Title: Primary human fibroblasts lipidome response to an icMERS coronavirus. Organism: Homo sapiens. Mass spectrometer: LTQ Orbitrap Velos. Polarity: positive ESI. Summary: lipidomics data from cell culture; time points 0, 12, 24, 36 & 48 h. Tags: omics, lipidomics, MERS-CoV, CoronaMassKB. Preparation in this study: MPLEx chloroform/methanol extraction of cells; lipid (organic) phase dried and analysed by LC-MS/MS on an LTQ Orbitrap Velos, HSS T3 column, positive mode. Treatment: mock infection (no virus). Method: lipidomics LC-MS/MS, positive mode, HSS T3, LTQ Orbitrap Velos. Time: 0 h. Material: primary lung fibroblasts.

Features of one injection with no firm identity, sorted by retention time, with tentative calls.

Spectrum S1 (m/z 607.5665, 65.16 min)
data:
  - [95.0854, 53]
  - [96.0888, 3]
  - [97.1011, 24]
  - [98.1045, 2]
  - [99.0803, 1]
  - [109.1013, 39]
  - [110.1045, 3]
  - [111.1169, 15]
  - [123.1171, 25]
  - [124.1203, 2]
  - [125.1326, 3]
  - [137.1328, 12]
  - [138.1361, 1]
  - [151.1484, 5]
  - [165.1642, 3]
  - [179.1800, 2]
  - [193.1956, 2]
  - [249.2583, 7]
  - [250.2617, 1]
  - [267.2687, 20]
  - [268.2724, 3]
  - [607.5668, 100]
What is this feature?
The ion is C39H75O4+. Likely class: Glycerolipids. Confidence 1.00.
Annotated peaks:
  95.0854: C7H11+
  97.1011: C7H13+
  109.1013: C8H13+
  111.1169: C8H15+
  123.1171: C9H15+
  125.1326: C9H17+
  137.1328: C10H17+
  151.1484: C11H19+
  165.1642: C12H21+
  249.2583: C18H33+
  267.2687: C18H35O+
  607.5668: C39H75O4+ precursor

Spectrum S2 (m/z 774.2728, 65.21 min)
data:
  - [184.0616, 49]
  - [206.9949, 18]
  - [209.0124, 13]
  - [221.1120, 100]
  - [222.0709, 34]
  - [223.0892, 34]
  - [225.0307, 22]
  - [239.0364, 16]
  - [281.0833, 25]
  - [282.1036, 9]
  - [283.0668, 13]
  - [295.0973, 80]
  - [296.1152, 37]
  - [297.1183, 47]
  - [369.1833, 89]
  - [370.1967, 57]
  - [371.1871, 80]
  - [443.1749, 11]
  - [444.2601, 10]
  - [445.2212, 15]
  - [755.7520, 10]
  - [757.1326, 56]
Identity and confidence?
Reads as siloxane background ion. This scan alone may not settle the call. Confidence 0.93.

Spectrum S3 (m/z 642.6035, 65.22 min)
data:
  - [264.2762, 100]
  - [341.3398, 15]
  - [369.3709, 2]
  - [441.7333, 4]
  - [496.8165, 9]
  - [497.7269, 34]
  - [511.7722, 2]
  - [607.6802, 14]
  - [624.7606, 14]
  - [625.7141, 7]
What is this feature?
Best ion formula, uncertain: C39H80NO5+. Some main peaks are unassigned, so the spectrum may be mixed.

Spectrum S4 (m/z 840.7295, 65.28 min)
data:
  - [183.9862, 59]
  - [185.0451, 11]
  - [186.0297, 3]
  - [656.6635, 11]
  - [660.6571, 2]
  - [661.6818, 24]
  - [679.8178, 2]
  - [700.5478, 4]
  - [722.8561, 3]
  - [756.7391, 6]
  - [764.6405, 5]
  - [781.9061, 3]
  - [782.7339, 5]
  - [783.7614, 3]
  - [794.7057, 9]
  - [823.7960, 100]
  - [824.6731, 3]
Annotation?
Best ion formula, uncertain: C50H98NO8+.

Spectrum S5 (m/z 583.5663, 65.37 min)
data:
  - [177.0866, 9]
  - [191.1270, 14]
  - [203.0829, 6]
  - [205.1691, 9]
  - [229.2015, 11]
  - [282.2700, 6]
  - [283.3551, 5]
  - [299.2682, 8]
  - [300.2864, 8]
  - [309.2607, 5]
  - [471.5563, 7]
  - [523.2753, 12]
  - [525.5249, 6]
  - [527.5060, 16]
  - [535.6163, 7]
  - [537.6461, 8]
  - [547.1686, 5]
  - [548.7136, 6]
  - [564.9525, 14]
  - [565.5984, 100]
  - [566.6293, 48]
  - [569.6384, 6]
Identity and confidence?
Best ion formula, uncertain: C37H75O4+. This scan alone may not settle the call. Some main peaks are unassigned, so the spectrum may be mixed.

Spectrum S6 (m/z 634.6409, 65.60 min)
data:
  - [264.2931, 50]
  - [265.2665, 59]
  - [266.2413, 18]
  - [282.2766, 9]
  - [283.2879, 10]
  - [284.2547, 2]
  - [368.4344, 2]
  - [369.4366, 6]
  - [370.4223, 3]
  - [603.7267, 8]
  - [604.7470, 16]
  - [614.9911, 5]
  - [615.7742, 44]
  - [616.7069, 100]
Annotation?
Best ion formula, uncertain: C42H82NO2+. The selected precursor is its M+2 isotope peak.

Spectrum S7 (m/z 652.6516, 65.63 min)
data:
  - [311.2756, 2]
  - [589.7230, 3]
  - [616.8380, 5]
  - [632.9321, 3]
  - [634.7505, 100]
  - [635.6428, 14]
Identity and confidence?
Best ion formula, uncertain: C42H84NO3+. The selected precursor is its M+2 isotope peak.

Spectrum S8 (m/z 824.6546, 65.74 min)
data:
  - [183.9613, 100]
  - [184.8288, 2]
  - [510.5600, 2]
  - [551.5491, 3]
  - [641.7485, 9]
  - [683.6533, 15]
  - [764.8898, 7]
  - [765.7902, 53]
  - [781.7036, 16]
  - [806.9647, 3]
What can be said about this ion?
Best ion formula, uncertain: C48H91NO7P+. This scan alone may not settle the call. Some main peaks are unassigned, so the spectrum may be mixed.

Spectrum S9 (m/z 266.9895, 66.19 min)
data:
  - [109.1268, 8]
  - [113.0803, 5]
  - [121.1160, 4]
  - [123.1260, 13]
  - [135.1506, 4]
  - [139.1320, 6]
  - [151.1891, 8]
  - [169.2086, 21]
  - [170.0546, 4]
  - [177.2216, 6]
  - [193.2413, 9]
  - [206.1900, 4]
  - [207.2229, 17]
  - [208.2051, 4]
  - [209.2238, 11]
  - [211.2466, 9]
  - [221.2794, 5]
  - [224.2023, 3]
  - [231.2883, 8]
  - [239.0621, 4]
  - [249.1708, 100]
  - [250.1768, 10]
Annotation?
Reads as inorganic or metal-containing ion. This scan alone may not settle the call. Confidence 0.78.

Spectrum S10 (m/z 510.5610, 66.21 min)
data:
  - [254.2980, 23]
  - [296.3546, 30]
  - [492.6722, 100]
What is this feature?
Best ion formula, uncertain: C34H72NO+.

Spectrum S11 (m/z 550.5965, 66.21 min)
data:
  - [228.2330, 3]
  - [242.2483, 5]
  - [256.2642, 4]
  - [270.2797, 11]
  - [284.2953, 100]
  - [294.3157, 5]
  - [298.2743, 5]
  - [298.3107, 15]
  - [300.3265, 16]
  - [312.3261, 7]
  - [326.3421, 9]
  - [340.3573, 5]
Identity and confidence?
Best ion formula, uncertain: C37H76NO+. Confidence 0.57.
Chance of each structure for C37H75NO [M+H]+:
  N-octadecylnonadecanamide, CCCCCCCCCCCCCCCCCCNC(=O)CCCCCCCCCCCCCCCCCC (0.10)
  CCCCCCCCCCCCCCCCCCCCCCNC(=O)CCCCCCCCCCCCCC (in silico) (0.04)
  N-heptadecylicosanamide, CCCCCCCCCCCCCCCCCCCC(=O)NCCCCCCCCCCCCCCCCC (0.03)
  CCCCCCCCCCCCCCCCCCCNC(=O)CCCCCCCCCCCCCCCCC (in silico) (0.03)
  not listed (0.80)
Annotated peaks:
  242.2483: C15H32NO+
  256.2642: C16H34NO+
  270.2797: C17H36NO+
  284.2953: C18H38NO+
  294.3157: C20H40N+
  298.3107: C19H40NO+
  300.3265: C19H42NO+
  312.3261: C20H42NO+
  326.3421: C21H44NO+
  340.3573: C22H46NO+

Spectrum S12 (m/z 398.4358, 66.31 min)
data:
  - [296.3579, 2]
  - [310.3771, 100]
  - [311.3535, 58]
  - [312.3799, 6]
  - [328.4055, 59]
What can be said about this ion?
Best ion formula, uncertain: C26H56NO+.

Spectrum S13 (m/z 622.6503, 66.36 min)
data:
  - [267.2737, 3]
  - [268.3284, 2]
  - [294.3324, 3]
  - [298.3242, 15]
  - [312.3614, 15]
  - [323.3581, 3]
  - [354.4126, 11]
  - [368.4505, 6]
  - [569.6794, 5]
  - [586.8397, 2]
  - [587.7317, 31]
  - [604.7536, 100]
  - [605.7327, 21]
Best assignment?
Best ion formula, uncertain: C41H84NO2+. This scan alone may not settle the call. Some main peaks are unassigned, so the spectrum may be mixed.

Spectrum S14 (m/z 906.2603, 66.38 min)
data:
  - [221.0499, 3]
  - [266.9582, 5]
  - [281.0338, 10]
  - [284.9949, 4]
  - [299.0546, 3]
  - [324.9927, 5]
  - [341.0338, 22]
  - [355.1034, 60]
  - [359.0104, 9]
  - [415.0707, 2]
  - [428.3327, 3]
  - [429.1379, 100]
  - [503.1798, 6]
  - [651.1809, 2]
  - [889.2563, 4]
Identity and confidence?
Reads as siloxane background ion. This scan alone may not settle the call. Confidence 0.93.

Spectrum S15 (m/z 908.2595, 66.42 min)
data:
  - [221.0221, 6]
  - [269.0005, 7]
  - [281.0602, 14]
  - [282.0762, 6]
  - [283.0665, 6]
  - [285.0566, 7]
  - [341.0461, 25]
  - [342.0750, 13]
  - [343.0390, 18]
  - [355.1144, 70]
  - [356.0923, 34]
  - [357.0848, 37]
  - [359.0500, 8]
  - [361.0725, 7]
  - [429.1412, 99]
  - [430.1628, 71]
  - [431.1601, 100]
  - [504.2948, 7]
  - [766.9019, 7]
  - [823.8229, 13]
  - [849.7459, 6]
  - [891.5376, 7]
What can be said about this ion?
Reads as siloxane background ion. This scan alone may not settle the call. Confidence 0.93.

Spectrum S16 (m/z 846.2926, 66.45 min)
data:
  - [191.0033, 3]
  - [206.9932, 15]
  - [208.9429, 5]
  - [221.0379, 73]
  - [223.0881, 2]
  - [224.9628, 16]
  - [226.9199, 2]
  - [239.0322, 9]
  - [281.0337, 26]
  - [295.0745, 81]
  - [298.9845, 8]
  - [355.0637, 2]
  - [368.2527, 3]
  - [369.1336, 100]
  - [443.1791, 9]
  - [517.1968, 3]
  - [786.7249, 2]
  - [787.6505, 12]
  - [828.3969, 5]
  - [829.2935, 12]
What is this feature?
Reads as siloxane background ion. This scan alone may not settle the call. Confidence 0.93.

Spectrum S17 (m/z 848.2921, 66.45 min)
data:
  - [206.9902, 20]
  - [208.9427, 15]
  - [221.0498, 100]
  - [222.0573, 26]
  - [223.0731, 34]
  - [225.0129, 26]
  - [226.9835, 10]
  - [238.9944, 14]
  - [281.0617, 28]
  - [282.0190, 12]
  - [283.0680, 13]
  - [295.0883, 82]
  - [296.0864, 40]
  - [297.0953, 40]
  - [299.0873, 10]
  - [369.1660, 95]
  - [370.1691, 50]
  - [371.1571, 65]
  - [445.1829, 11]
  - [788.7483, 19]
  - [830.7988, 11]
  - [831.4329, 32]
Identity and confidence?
Reads as siloxane background ion. This scan alone may not settle the call. Confidence 0.93.

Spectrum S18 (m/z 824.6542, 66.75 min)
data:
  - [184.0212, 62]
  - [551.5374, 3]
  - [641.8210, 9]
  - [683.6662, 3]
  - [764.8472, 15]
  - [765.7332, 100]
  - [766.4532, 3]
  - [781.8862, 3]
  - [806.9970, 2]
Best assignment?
Best ion formula, uncertain: C48H91NO7P+. Some main peaks are unassigned, so the spectrum may be mixed.

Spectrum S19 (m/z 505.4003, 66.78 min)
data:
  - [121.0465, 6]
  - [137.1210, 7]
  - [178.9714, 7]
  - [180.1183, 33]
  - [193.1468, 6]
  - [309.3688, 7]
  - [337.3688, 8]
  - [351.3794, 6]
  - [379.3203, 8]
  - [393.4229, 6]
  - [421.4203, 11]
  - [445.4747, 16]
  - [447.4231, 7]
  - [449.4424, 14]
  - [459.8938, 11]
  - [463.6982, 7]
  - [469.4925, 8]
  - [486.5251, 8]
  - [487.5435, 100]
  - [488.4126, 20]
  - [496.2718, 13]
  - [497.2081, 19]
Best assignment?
Best ion formula, uncertain: C30H53N2O4+. This scan alone may not settle the call. Some main peaks are unassigned, so the spectrum may be mixed.

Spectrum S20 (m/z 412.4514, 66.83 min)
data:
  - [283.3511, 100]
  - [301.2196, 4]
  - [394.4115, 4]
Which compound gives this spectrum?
The ion is C27H58NO+. This scan alone may not settle the call. Some main peaks are unassigned, so the spectrum may be mixed.

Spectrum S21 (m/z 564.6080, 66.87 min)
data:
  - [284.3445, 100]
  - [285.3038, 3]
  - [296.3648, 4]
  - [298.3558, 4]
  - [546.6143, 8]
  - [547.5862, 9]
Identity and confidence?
Best ion formula, uncertain: C38H78NO+.

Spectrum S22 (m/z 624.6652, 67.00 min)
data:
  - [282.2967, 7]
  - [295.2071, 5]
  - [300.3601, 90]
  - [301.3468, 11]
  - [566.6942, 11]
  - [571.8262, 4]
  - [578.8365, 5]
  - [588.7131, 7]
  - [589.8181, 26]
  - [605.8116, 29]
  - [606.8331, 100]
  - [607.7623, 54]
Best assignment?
Reads as inorganic or metal-containing ion. This scan alone may not settle the call. Confidence 0.78.
